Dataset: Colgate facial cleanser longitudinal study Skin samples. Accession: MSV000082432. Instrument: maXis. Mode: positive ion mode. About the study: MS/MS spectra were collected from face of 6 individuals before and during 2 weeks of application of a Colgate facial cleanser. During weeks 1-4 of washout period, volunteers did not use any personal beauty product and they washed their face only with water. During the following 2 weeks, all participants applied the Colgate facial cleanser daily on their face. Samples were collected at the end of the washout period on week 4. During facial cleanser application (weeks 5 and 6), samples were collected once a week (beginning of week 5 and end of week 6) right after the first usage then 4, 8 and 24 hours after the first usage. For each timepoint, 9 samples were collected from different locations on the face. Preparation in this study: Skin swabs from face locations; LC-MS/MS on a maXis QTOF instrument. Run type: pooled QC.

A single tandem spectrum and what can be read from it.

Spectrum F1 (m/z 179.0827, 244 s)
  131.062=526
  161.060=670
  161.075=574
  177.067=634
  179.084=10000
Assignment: Tentative composition C7H16O3P+.
